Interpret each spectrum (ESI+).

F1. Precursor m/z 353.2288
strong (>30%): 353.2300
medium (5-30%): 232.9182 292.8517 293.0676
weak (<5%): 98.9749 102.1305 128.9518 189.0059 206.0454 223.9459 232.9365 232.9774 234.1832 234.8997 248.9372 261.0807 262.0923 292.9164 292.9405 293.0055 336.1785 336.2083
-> Ion formula probably C18H34NaO5+. The call may need more than this one scan. RT = 11.9 min

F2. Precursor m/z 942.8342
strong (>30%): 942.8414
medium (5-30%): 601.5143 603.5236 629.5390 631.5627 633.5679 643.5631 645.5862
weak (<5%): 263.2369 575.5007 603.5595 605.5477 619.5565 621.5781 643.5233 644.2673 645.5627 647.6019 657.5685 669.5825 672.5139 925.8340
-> Ion formula probably C60H110NO6+. The selected precursor is its M+2 isotope peak. RT = 10.9 min

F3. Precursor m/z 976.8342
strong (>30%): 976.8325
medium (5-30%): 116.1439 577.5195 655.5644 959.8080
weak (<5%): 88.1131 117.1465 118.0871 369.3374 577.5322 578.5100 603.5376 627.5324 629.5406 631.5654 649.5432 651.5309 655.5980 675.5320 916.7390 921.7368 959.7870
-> Ion formula probably C63H110NO6+. Likely class: Glycerolipids. RT = 10.6 min.
Fragment ions: m/z 976.8325 C63H110NO6+ precursor; m/z 959.8080 C63H107O6+ loss of NH3; m/z 675.5320 C45H71O4+; m/z 655.5644 C43H75O4+; m/z 651.5309 C43H71O4+; m/z 649.5432 C40H73O6+; m/z 631.5654 C41H75O4+; m/z 629.5406 C40H71NO4+•; m/z 627.5324 C41H71O4+; m/z 603.5376 C39H71O4+; m/z 578.5100 C40H66O2+•; m/z 577.5322 C41H69O+; m/z 577.5195 C37H69O4+; m/z 369.3374 C23H45O3+

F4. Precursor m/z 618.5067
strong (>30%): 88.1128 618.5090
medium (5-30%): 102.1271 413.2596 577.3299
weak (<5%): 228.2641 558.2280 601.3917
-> Fragments with one fitting formula: 102.1271 C6H16N+, 88.1128 C5H14N+. RT = 15.5 min

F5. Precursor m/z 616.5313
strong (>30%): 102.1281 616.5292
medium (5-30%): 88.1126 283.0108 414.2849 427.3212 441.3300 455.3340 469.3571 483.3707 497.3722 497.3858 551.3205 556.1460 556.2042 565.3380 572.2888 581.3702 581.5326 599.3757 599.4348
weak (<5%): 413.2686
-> Fragments with one fitting formula: 102.1281 C6H16N+, 88.1126 C5H14N+. RT = 15.1 min

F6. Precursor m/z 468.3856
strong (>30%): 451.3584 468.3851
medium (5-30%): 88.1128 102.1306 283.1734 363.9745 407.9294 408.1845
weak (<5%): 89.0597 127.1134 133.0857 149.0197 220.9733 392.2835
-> Ranked ion formulas (unconfirmed): C28H54NO2S+ (score 0.54, explains 47%). Under C28H54NO2S+: assigned ions: 451.3584 C28H51O2S+, 283.1734 C16H27O2S+, 88.1128 C5H14N+. RT = 17.7 min

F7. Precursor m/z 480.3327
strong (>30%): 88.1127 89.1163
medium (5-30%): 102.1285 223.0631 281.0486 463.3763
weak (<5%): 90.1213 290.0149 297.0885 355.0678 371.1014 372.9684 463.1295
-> Fragments with one fitting formula: 102.1285 C6H16N+, 88.1127 C5H14N+. RT = 13.8 min

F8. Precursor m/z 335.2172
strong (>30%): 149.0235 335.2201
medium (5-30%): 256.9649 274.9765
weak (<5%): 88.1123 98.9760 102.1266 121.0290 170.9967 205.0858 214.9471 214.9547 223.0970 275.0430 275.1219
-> Ion formula probably C18H32NaO4+. Another ion of the same compound would help confirm this. RT = 15.2 min

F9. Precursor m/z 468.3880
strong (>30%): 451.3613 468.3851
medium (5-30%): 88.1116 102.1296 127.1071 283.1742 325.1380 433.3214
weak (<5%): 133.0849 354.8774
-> Neutral losses: NH3 to 451.3613. Fragments with one fitting formula: 88.1116 C5H14N+. RT = 14.0 min

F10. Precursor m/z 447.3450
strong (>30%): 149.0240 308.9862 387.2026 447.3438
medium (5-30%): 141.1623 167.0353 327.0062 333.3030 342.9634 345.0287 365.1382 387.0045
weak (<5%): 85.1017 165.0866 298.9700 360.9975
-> Ion C28H47O4+, likely [M+H]+ of C28H46O4; structure open. RT = 14.5 min

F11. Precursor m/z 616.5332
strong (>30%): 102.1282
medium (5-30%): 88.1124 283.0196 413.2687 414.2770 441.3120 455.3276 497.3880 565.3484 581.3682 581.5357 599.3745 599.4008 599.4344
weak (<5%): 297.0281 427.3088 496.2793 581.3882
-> Fragments with one fitting formula: 102.1282 C6H16N+, 88.1124 C5H14N+. RT = 17.3 min

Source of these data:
Run type: pooled QC
Project: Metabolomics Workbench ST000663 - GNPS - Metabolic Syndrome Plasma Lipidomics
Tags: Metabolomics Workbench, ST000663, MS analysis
